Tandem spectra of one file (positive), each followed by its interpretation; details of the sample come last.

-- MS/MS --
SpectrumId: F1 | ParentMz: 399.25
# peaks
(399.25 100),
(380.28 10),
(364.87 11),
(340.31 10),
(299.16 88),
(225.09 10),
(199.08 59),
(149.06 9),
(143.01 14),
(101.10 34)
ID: Best ion formula, uncertain: C18H40O7P+. This scan alone may not settle the call. Elutes at 6.0 min.

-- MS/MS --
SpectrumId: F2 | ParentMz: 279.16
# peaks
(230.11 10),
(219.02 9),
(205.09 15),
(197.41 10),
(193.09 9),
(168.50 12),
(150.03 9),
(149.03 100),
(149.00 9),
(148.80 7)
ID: Best ion formula, uncertain: C16H23O4+. This scan alone may not settle the call. Elutes at 6.1 min.

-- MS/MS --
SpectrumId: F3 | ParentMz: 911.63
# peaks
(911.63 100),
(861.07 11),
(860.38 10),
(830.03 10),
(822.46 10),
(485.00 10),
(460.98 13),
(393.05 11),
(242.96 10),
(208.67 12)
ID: Best ion formula, uncertain: C45H92NaO16+. Another ion of the same compound would help confirm this. Elutes at 6.2 min.

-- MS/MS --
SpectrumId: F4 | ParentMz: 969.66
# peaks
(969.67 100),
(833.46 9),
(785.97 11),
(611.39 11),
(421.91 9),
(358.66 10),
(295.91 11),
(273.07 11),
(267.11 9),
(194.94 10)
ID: Best ion formula, uncertain: C48H98NaO17+. Another ion of the same compound would help confirm this. Elutes at 6.4 min.

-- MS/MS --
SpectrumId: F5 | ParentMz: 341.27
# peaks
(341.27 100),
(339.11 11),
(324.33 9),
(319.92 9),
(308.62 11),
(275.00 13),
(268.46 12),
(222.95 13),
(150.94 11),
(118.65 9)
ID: Best ion formula, uncertain: C20H37O4+. This scan alone may not settle the call. Elutes at 6.5 min.

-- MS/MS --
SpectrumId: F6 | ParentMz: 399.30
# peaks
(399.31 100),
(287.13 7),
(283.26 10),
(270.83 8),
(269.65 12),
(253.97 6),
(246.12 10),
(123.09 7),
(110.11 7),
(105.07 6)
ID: Ion formula C21H44NaO5+; adduct and structure open. Another ion of the same compound would help confirm this. Elutes at 6.6 min.

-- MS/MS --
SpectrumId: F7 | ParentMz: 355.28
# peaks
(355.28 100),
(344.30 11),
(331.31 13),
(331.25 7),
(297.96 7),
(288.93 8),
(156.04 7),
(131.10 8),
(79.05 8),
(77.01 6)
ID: Ion formula C21H39O4+; adduct and structure open. This scan alone may not settle the call. Elutes at 6.6 min.

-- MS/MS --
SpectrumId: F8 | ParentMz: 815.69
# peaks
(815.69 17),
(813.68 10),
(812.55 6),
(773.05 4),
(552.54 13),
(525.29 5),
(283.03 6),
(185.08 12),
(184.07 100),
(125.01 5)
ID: A weak lead: SM 42:2;O2, C47H93N2O6P, [M+H]+. The selected precursor is its M+2 isotope peak. Elutes at 6.7 min.

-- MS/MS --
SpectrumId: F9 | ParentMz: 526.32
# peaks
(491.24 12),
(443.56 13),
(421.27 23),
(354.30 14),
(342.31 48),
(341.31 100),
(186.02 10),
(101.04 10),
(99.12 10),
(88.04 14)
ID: Ion formula C24H49NO9P+; adduct and structure open. This scan alone may not settle the call. Elutes at 6.8 min.

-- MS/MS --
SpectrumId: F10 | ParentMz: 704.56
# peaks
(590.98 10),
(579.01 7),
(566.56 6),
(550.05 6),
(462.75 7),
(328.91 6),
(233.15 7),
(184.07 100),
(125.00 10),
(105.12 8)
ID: A weak lead: SM 33:2;O2, C38H75N2O6P, [M+NH4]+. This scan alone may not settle the call. Elutes at 6.8 min.

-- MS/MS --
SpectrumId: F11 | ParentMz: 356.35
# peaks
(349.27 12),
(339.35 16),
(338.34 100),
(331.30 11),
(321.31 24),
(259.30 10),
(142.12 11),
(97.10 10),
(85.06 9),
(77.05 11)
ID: Ion formula C22H46NO2+; adduct and structure open. This scan alone may not settle the call. Elutes at 7.0 min.

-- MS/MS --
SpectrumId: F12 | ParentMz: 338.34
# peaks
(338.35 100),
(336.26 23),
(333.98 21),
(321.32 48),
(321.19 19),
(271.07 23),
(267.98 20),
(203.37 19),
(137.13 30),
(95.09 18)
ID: Best ion formula, uncertain: C22H44NO+. This scan alone may not settle the call. Elutes at 7.0 min.

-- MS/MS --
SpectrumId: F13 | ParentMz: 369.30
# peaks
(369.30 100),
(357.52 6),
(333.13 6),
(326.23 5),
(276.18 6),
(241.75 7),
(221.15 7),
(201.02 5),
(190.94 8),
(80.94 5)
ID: Best ion formula, uncertain: C22H41O4+. This scan alone may not settle the call. Elutes at 7.2 min.

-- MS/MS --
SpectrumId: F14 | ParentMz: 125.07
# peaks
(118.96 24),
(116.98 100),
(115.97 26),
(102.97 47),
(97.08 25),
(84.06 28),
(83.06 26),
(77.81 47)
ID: Best ion formula, uncertain: C6H9N2O+. This scan alone may not settle the call. Elutes at 7.3 min.

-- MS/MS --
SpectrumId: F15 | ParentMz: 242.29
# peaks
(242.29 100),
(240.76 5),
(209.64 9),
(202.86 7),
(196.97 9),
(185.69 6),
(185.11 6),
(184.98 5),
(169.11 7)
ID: Ion formula C16H36N+; adduct and structure open. This scan alone may not settle the call. Elutes at 7.3 min.

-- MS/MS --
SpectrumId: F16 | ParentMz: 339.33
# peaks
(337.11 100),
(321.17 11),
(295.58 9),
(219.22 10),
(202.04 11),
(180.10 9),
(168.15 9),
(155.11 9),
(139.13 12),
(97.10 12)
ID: Best ion formula, uncertain: C22H43O2+. This scan alone may not settle the call. Elutes at 7.4 min.

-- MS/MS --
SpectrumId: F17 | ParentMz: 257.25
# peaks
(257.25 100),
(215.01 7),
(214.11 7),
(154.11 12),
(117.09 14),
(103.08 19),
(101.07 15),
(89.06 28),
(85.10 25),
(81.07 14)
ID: Ion formula C16H33O2+; adduct and structure open. This scan alone may not settle the call. Elutes at 7.5 min.

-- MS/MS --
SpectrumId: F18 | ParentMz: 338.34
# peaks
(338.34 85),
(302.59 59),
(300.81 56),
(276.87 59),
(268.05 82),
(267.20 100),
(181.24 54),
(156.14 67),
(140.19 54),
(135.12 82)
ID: Best ion formula, uncertain: C22H44NO+. This scan alone may not settle the call. Elutes at 7.6 min.

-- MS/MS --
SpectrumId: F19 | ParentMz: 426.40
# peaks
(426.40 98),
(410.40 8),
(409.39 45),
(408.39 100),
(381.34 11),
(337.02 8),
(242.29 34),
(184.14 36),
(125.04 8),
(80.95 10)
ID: Best ion formula, uncertain: C26H52NO3+. This scan alone may not settle the call. Elutes at 7.7 min.

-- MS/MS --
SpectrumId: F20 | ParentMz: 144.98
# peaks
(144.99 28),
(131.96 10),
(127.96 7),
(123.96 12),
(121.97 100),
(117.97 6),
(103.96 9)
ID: Best ion formula, uncertain: C5H2N2NaS+. This scan alone may not settle the call. Elutes at 7.9 min.

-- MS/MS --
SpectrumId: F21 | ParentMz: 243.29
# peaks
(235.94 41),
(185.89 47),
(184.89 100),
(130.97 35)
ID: Best ion formula, uncertain: C16H36N+. The selected precursor is its M+1 isotope peak. Elutes at 8.2 min.

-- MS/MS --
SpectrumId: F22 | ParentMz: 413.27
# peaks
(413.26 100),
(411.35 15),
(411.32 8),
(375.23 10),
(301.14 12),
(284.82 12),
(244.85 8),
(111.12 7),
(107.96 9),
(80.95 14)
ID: Best ion formula, uncertain: C24H38NaO4+. This scan alone may not settle the call. Elutes at 8.2 min.

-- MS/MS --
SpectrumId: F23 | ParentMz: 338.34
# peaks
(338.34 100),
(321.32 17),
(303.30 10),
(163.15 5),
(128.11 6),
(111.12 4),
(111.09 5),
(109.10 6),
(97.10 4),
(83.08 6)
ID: Ion formula C22H44NO+; adduct and structure open. This scan alone may not settle the call. Elutes at 8.3 min.

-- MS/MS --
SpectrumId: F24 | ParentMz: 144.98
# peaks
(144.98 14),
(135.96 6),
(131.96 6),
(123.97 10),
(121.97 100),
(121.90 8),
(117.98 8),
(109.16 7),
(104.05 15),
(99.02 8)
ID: Best ion formula, uncertain: C5H2N2NaS+. This scan alone may not settle the call. Elutes at 8.3 min.

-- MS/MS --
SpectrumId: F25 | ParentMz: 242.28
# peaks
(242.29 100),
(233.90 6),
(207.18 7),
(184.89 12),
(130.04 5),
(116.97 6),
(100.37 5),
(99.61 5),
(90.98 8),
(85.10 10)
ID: Ion formula C16H36N+; adduct and structure open. This scan alone may not settle the call. Elutes at 8.5 min.

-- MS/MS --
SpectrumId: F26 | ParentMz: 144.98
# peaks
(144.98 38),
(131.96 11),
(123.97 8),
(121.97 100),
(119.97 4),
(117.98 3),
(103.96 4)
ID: Best ion formula, uncertain: C5H2N2NaS+. This scan alone may not settle the call. Elutes at 8.7 min.

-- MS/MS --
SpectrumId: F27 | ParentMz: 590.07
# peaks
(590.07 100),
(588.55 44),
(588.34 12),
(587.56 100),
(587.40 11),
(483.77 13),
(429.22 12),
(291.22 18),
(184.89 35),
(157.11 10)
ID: Reads as inorganic or metal-containing ion. This scan alone may not settle the call. Elutes at 8.8 min.

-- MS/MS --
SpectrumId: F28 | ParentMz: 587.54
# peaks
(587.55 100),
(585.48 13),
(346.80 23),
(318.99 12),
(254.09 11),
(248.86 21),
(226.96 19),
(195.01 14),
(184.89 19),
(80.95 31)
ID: Best ion formula, uncertain: C36H72N2NaO2+. Another ion of the same compound would help confirm this. Elutes at 8.8 min.

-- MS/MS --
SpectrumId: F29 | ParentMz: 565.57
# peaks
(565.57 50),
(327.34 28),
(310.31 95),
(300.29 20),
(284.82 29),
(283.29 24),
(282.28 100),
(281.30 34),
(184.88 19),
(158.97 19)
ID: Best ion formula, uncertain: C36H73N2O2+. This scan alone may not settle the call. Elutes at 8.8 min.

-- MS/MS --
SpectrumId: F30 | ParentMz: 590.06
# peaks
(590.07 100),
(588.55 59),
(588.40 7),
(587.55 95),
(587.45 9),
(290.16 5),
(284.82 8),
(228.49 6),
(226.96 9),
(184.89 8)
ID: Reads as inorganic or metal-containing ion. This scan alone may not settle the call. Elutes at 8.8 min.

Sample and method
Instrument: impact
Run type: blank
Method: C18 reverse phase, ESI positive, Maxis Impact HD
Dataset: Malawi Legume Study
